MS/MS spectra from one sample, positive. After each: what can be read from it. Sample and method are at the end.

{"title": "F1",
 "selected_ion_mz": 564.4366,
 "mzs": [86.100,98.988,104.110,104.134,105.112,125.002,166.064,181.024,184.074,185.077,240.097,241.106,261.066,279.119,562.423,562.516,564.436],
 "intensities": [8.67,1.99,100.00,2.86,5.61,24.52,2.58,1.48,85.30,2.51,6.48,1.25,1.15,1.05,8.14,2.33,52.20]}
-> Best ion formula, uncertain: C30H63NO6P+. A better scan would help confirm this. Observed at 507 s.
Fragment ions: 184.074 = C5H15NO4P+; 564.436 = precursor

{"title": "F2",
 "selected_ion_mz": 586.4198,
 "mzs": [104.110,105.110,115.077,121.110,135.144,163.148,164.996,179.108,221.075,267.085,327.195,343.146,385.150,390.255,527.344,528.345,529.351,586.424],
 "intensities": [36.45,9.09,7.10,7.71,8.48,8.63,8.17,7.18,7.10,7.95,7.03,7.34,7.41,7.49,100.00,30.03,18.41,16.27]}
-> Best ion formula, uncertain: C30H62NNaO6P+. Observed at 508 s.

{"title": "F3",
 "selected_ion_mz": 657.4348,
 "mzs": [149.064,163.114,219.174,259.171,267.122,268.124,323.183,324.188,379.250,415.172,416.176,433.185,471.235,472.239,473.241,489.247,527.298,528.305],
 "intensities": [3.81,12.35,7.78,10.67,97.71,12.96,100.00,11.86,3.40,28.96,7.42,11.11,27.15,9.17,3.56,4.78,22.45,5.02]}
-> Tentatively CC(C)(C)c1cc(CCC(=O)OCC(CO)(CO)COC(=O)CCc2cc(C(C)(C)C)c(O)c(C(C)(C)C)c2)cc(C(C)(C)C)c1O (C39H60O8, [M+H]+). Likely class: Benzene and substituted derivatives. Observed at 509 s.
Possible structures for C39H60O8 [M+H]+ (probability): CC(C)(C)c1cc(CCC(=O)OCC(CO)(CO)COC(=O)CCc2cc(C(C)(C)C)c(O)c(C(C)(C)C)c2)cc(C(C)(C)C)c1O 64%; CC(C)(C)c1cc(CCC(=O)OCC(C)(COC(=O)CCc2cc(C(C)(C)C)c(O)c(C(C)(C)C)c2)C(O)O)cc(C(C)(C)C)c1O 7%; other 29%
Fragment ions: 219.174 = C15H23O+; 259.171 = C17H23O2+; 267.122 = C14H19O5+; 323.183 = C25H23+; 433.185 = C23H29O8+; 489.247 = C27H37O8+ (C12H24 lost); 527.298 = C31H43O7+ (C8H18O lost)

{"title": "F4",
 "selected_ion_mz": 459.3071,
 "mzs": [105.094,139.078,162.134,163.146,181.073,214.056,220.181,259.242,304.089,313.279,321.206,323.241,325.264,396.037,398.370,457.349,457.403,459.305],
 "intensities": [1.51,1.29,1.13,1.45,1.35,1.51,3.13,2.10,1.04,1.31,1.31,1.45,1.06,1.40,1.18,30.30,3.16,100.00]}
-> Best ion formula, uncertain: C26H44NaO5+. This ion alone may not settle the call. Observed at 509 s.

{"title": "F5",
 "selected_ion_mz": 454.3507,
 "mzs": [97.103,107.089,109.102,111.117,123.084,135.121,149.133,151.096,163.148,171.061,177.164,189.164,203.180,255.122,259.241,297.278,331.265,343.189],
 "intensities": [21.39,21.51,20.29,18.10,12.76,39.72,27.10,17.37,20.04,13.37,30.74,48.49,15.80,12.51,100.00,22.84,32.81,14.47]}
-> Best ion formula, uncertain: C26H48NO5+. Observed at 509 s.
Fragment ions: 109.102 = C8H13+; 111.117 = C8H15+; 149.133 = C11H17+; 151.096 = C6H15O4+; 163.148 = C12H19+; 177.164 = C13H21+; 189.164 = C14H21+; 203.180 = C15H23+; 255.122 = C13H19O5+ (C13H29N lost); 259.241 = C19H31+ (C7H17NO5 lost); 297.278 = C19H37O2+ (C7H11NO3 lost)

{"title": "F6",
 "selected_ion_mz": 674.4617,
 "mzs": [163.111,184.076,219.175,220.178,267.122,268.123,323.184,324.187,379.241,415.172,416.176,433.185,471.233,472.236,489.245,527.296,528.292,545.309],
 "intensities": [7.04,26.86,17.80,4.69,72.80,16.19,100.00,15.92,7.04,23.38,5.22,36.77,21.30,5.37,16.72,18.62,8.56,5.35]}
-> Best ion formula, uncertain: C39H64NO8+. Likely class: Benzene and substituted derivatives. A better scan would help confirm this. Observed at 510 s.
Fragment ions: 163.111 = C11H15O+; 184.076 = C12H10NO+; 219.175 = C15H23O+; 267.122 = C14H19O5+; 323.184 = C18H27O5+; 433.185 = C23H29O8+; 545.309 = C31H45O8+ (C8H19N lost)

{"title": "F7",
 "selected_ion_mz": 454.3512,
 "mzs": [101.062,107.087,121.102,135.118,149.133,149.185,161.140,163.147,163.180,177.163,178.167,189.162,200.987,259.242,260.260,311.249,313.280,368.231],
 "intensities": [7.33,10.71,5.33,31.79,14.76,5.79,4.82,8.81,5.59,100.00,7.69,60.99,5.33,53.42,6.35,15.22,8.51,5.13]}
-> Best ion formula, uncertain: C26H48NO5+. Observed at 513 s.
Fragment ions: 107.087 = C8H11+; 121.102 = C9H13+; 135.118 = C10H15+; 149.133 = C11H17+; 177.163 = C13H21+; 259.242 = C19H31+ (C7H17NO5 lost); 260.260 = C15H34NO2+ (C11H14O3 lost)

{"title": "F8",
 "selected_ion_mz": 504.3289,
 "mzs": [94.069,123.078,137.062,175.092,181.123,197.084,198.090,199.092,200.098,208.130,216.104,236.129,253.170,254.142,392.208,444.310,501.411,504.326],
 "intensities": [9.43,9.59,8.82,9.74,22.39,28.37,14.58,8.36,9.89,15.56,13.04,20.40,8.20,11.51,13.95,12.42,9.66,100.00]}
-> Precursor loses C2H4O2 to 444.310. Observed at 516 s.

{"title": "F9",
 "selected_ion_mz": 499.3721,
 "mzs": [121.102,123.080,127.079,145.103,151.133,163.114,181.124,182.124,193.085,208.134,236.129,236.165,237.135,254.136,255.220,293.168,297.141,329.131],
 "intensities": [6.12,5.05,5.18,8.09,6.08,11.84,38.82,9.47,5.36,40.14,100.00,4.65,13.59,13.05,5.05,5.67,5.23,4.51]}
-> Fragments with one fitting formula: 145.103 C11H13+, 121.102 C9H13+. Observed at 517 s.

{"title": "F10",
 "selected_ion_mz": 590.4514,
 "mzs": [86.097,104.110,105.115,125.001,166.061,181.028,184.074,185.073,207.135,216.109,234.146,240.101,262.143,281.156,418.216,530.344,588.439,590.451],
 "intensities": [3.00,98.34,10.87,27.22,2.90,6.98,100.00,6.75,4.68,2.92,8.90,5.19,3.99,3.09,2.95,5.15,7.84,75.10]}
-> Tentatively the lipid LPC O-24:2 (C32H64NO6P, [M+H]+). Observed at 518 s.
Fragment ions: 125.001 = C2H6O4P+; 184.074 = C5H15NO4P+; 590.451 = precursor

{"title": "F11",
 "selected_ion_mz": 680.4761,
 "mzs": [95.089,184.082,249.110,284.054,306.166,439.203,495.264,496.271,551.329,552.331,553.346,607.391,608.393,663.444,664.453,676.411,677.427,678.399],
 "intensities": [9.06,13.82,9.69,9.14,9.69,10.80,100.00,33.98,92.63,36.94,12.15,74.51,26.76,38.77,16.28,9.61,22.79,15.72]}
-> Best ion formula, uncertain: C42H67NO4P+. Observed at 519 s.
Fragment ions: 439.203 = C26H32O4P+; 495.264 = C30H40O4P+ (C12H27N lost); 551.329 = C34H48O4P+ (C8H19N lost); 553.346 = C34H50O4P+ (C8H17N lost); 607.391 = C38H56O4P+ (C4H11N lost); 664.453 = C41H63NO4P+ (CH4 lost)

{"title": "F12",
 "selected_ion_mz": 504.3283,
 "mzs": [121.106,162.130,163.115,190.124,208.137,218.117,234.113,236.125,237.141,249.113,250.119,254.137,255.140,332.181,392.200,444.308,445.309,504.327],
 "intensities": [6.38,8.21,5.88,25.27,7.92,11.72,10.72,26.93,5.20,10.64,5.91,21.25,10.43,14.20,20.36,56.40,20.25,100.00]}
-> Precursor loses C2H4O2 to 444.308. Observed at 523 s.

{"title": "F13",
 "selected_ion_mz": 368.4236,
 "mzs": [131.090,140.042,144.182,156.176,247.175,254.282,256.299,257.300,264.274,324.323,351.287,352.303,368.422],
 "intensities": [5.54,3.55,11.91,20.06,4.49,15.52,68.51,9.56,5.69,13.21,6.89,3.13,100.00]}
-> Fragments with one fitting formula: 156.176 C10H22N+. Candidate ion formulas, none certain: C25H54N+ 0.24. Observed at 523 s.

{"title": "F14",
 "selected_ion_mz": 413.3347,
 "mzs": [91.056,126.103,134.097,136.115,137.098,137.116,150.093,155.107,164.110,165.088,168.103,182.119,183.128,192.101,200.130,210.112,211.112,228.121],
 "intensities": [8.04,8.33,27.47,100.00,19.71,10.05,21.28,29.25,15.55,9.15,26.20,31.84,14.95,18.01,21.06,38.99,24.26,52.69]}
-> Best ion formula, uncertain: C23H45N2O4+. Observed at 523 s.
Fragment ions: 134.097 = C9H12N+; 137.098 = C9H13O+; 155.107 = C9H15O2+; 165.088 = C5H13N2O4+; 168.103 = C9H14NO2+; 182.119 = C10H16NO2+; 192.101 = C11H14NO2+; 210.112 = C11H16NO3+; 211.112 = C15H15O+

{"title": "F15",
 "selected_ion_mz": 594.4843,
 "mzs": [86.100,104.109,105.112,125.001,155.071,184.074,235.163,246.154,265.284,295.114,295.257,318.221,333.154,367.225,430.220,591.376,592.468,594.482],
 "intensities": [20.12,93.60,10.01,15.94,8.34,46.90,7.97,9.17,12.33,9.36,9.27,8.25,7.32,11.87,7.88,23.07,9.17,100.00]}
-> Best ion formula, uncertain: C32H69NO6P+. Observed at 526 s.

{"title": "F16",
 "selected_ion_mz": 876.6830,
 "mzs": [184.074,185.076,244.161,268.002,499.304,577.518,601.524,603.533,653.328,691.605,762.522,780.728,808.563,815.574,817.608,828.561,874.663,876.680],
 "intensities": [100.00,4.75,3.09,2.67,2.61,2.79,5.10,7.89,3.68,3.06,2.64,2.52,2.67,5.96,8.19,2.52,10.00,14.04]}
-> Probably PC O-44:6, C52H94NO7P, as [M+H]+. A better scan would help confirm this. Observed at 530 s.
Fragment ions: 184.074 = C5H15NO4P+; 601.524 = C39H69O4+; 817.608 = C49H86O7P+ (C3H9N lost); 876.680 = precursor

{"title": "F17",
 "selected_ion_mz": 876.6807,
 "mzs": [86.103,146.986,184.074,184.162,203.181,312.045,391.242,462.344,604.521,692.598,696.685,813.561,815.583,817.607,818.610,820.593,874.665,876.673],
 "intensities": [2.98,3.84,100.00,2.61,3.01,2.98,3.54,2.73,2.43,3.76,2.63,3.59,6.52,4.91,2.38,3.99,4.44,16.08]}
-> Probably PC O-44:6, C52H94NO7P, as [M+H]+. Observed at 531 s.
Fragment ions: 184.074 = C5H15NO4P+; 817.607 = C49H86O7P+ (C3H9N lost)

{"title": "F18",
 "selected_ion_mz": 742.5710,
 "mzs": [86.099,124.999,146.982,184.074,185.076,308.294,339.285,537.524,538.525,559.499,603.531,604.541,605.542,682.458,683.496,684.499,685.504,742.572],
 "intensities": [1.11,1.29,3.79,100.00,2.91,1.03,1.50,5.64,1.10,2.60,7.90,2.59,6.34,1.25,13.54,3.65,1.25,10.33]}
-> Probably PC O-34:3, C42H80NO7P, as [M+H]+. Observed at 534 s.
Fragment ions: 184.074 = C5H15NO4P+; 537.524 = C35H69O3+; 742.572 = precursor

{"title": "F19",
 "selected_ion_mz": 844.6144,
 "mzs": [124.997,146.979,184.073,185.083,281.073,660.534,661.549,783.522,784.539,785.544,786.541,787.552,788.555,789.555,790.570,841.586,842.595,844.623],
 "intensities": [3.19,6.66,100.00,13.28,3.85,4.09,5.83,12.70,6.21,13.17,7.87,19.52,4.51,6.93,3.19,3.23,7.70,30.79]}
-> Best ion formula, uncertain: C48H88NNaO7P+. Observed at 536 s.
Fragment ions: 185.083 = C9H13O4+; 785.544 = C45H79NaO7P+ (C3H9N lost); 786.541 = C44H78NNaO7P+ (C4H10 lost); 844.623 = precursor

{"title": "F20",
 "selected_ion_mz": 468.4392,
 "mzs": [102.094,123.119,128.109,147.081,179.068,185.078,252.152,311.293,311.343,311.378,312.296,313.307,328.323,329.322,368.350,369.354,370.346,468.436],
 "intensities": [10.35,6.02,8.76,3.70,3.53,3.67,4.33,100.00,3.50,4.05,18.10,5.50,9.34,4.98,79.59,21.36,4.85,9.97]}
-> Composition C29H58NO3+; not identified further. A better scan would help confirm this. Observed at 542 s.

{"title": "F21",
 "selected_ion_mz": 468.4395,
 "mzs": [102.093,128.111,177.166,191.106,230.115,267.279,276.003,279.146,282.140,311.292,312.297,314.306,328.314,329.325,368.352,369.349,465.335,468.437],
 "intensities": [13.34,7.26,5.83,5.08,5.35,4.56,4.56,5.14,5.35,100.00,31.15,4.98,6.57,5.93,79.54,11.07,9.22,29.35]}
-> Composition C29H58NO3+; not identified further. A better scan would help confirm this. Observed at 544 s.

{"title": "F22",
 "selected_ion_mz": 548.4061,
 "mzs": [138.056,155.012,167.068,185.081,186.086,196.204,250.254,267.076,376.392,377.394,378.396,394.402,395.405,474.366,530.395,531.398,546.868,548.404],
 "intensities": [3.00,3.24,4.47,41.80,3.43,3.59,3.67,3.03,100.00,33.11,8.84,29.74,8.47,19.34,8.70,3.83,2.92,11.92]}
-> Probably LPE O-24:2, C29H58NO6P, as [M+H]+. Observed at 557 s.
Fragment ions: 376.392 = C26H50N+ (C3H9O6P lost); 394.402 = C26H52NO+ (C3H7O5P lost); 530.395 = C29H57NO5P+ (H2O lost); 548.404 = precursor

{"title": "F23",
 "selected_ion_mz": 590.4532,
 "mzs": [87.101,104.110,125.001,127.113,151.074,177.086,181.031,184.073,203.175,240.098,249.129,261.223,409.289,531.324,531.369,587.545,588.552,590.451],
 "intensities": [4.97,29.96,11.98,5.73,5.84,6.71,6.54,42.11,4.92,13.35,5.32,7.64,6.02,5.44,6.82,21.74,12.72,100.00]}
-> Tentatively the lipid LPC O-24:2 (C32H64NO6P, [M+H]+). Observed at 561 s.

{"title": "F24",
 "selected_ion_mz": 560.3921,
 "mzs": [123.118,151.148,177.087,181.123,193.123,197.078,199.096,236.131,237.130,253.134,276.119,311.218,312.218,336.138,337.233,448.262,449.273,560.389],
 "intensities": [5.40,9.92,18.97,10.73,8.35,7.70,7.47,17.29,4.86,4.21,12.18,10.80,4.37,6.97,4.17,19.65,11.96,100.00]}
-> C31H55NNaO6+; most likely C31H55NO6 as [M+Na]+. No structure assigned. A better scan would help confirm this. Observed at 574 s.
Fragment ions: 123.118 = C9H15+; 151.148 = C11H19+; 181.123 = C11H17O2+; 193.123 = C12H17O2+; 197.078 = C8H14NaO4+; 311.218 = C16H32NaO4+; 312.218 = C17H30NO4+; 337.233 = C18H34NaO4+; 560.389 = precursor

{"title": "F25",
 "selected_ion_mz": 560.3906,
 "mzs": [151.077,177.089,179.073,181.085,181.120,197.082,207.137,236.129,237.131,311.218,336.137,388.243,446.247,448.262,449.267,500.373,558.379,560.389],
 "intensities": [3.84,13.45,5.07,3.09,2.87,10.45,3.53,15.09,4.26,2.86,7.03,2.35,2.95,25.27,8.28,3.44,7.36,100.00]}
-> C31H55NNaO6+; most likely C31H55NO6 as [M+Na]+. No structure assigned. A better scan would help confirm this. Observed at 575 s.
Fragment ions: 151.077 = C9H11O2+; 177.089 = C9H14NaO2+; 181.120 = C9H18NaO2+; 197.082 = C10H13O4+; 207.137 = C11H20NaO2+; 236.129 = C13H18NO3+; 311.218 = C16H32NaO4+; 500.373 = C29H51NNaO4+ (C2H4O2 lost); 560.389 = precursor

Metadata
Organism or sample type: Homo sapiens
MS platform: maXis
Sample: clinical group: cystic fibrosis; extract: ethyl acetate and methanol; method: Bruker maXis Impact II, C18 reversed-phase LC-MS/MS; material: sputum
Title: Longitudinal CF Sputum Samples
Tags: Cystic Fibrosis
